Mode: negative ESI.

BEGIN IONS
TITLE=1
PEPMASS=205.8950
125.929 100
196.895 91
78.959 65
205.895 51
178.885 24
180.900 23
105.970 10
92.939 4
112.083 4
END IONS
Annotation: Likely inorganic or metal-containing ion. Retention time: 9.8 min. Collision energy 40.

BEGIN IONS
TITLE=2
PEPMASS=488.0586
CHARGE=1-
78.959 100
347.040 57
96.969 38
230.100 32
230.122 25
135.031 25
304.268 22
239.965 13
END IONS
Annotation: Precursor loses C2H8NO4P to 347.040. Retention time: 9.9 min. Collision energy 40.

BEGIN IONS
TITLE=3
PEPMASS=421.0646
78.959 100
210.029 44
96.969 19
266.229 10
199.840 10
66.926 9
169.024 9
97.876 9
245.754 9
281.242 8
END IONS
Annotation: Likely inorganic or metal-containing ion. Retention time: 9.8 min. Collision energy 40.

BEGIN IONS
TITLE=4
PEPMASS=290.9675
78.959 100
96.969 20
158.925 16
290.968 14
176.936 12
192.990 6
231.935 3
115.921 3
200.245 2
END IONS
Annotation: Best ion formula, uncertain: C5H9O10P2-. Retention time: 9.8 min. Collision energy 40.
Peak assignments: 290.968 C5H9O10P2- precursor; 192.990 C5H6O6P- (loss of H3PO4); 176.936 H3O7P2-; 96.969 H2O4P-; 78.959 O3P-

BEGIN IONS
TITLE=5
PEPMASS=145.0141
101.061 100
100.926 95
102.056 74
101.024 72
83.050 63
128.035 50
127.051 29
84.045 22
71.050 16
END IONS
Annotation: Composition C5H5O5-; not identified further. Much of the strong signal is not assigned to this ion. The spectrum may be mixed. Retention time: 9.8 min. Collision energy 40.

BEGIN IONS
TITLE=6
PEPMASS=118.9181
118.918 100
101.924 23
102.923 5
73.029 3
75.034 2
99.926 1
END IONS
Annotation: Likely inorganic or metal-containing ion. The spectrum may be mixed. Retention time: 9.7 min. Collision energy 40.

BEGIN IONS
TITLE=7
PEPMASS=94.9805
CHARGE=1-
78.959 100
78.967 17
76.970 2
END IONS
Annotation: Likely inorganic or metal-containing ion. Retention time: 9.8 min. Collision energy 40.

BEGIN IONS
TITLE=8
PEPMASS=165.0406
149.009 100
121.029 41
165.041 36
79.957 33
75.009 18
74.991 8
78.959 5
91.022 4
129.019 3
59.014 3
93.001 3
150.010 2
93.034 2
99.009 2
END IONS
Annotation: Best ion formula, uncertain: C5H9O6-. This ion alone may not settle the call. Retention time: 9.7 min. Collision energy 40.
Peak assignments: 165.041 C5H9O6- precursor; 149.009 C4H5O6- (loss of CH4); 75.009 C2H3O3- (loss of C3H6O3)

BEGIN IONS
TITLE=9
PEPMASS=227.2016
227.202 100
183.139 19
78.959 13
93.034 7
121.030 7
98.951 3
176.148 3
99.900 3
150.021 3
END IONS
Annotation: C14H27O2-; most likely C14H28O2 as [M-H]-. No structure assigned. Retention time: 9.8 min. Collision energy 40.

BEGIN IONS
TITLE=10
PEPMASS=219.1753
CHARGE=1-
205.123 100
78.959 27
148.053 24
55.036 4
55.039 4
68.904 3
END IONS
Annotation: Best ion formula, uncertain: C15H23O-. Much of the strong signal is not assigned to this ion. Retention time: 9.8 min. Collision energy 40.

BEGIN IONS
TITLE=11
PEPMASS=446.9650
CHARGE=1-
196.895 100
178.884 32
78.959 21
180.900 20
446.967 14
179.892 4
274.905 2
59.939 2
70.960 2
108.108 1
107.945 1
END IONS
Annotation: Likely inorganic or metal-containing ion. Retention time: 9.8 min. Collision energy 40.

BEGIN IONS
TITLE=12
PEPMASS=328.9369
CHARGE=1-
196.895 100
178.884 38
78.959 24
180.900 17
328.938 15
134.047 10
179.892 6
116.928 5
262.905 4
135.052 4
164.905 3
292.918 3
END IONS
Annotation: Likely inorganic or metal-containing ion. Retention time: 9.8 min. Collision energy 40.

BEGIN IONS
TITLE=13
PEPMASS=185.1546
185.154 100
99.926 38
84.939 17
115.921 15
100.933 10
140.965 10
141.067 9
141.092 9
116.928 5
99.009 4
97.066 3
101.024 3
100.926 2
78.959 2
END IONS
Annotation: Best ion formula, uncertain: C11H21O2-. Retention time: 9.8 min. Collision energy 40.

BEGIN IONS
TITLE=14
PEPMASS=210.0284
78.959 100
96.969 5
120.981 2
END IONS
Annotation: Likely Phosphocreatine, CN(CC(=O)O)C(=N)NP(=O)(O)O (C4H10N3O5P, [M-H]-). Likely class: Carboxylic acids and derivatives. Retention time: 9.8 min. Collision energy 40.
Candidates for C4H10N3O5P [M-H]-, with the chance of each: Phosphocreatine, CN(CC(=O)O)C(=N)NP(=O)(O)O 0.75; none of these 0.25
Peak assignments: 96.969 H2O4P- dihydrogen phosphate; 78.959 O3P- metaphosphate

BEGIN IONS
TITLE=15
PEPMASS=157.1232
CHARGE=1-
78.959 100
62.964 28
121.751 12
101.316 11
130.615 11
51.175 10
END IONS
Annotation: Composition C9H17O2-; not identified further. A better scan would help confirm this. Much of the strong signal is not assigned to this ion. Retention time: 9.8 min. Collision energy 40.

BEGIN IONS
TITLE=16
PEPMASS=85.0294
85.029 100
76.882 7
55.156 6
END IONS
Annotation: Composition C4H5O2-; not identified further. A better scan would help confirm this. Retention time: 9.8 min. Collision energy 40.

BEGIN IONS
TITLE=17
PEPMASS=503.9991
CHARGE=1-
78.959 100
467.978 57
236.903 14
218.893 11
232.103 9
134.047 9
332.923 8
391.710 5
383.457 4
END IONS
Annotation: Precursor loses 2 H2O to 467.978. Retention time: 9.8 min. Collision energy 40.

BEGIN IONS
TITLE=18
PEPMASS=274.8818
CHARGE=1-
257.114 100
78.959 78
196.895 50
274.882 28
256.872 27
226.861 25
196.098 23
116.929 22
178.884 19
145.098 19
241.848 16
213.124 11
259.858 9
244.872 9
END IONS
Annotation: Unassigned. The spectrum may be mixed. Retention time: 9.8 min. Collision energy 40.

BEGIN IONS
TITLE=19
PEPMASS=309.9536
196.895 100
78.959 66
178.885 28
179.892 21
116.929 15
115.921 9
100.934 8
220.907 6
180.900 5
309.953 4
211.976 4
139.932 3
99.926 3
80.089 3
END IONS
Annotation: Likely inorganic or metal-containing ion. Retention time: 9.7 min. Collision energy 40.

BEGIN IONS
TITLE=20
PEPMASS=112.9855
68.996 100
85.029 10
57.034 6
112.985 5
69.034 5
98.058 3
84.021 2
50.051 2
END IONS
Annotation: Tentatively Trifluoroacetic acid, O=C(O)C(F)(F)F (C2HF3O2, [M-H]-). This spectrum alone may not be enough to confirm it. The spectrum may be mixed. Retention time: 9.8 min. Collision energy 40.
Candidates for C2HF3O2 [M-H]-, with the chance of each: Trifluoroacetic acid, O=C(O)C(F)(F)F 0.56; none of these 0.44
Peak assignments: 112.985 C2F3O2- precursor; 68.996 CF3- (loss of CO2)

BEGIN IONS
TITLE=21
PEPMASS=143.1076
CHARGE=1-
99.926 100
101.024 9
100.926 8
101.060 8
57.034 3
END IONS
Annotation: C8H15O2-; most likely C8H16O2 as [M-H]-. No structure assigned. Much of the strong signal is not assigned to this ion. Retention time: 9.8 min. Collision energy 40.

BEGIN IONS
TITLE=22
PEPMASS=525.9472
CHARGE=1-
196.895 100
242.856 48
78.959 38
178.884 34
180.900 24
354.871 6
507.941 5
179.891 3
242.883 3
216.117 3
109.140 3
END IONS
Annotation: Likely inorganic or metal-containing ion. Retention time: 9.8 min. Collision energy 40.

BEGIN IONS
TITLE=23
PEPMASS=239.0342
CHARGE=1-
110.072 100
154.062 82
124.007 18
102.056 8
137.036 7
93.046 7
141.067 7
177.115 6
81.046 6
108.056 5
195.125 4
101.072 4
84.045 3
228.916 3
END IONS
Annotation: Unknown. The spectrum may be mixed. Retention time: 9.7 min. Collision energy 40.

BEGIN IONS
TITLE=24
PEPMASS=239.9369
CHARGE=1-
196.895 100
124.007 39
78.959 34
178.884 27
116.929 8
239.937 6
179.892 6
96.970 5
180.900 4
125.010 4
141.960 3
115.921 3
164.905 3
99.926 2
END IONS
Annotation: Likely inorganic or metal-containing ion. Retention time: 9.8 min. Collision energy 40.

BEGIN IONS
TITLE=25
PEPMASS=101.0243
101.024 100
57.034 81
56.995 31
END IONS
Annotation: Composition C4H5O3-; not identified further. A better scan would help confirm this. The spectrum may be mixed. Retention time: 9.8 min. Collision energy 40.
Peak assignments: 101.024 C4H5O3- precursor; 57.034 C3H5O- (loss of CO2)

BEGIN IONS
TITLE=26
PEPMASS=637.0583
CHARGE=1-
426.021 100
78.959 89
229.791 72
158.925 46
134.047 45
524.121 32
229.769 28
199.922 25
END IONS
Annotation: Likely inorganic or metal-containing ion. Retention time: 9.8 min. Collision energy 40.

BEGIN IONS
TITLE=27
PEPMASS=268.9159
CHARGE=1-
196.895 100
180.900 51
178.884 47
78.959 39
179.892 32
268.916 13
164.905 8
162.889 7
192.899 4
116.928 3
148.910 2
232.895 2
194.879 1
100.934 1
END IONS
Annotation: Likely inorganic or metal-containing ion. Retention time: 9.8 min. Collision energy 40.

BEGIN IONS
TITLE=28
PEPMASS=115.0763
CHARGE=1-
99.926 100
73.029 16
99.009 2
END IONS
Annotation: Composition C6H11O2-; not identified further. Much of the strong signal is not assigned to this ion. Retention time: 9.8 min. Collision energy 40.

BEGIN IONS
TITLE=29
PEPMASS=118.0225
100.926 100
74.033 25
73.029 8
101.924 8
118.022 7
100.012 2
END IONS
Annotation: Likely inorganic or metal-containing ion. The spectrum may be mixed. Retention time: 9.7 min. Collision energy 40.

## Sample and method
MS platform: Thermo Q Exactive HF-X Orbitrap
Sample metadata: method: data-dependent MS/MS, negative mode; run type: pooled QC; material: Brain; chromatography: HILIC; SeQuant ZIC- pHILIC (150 x 2.1mm,5um)
Project: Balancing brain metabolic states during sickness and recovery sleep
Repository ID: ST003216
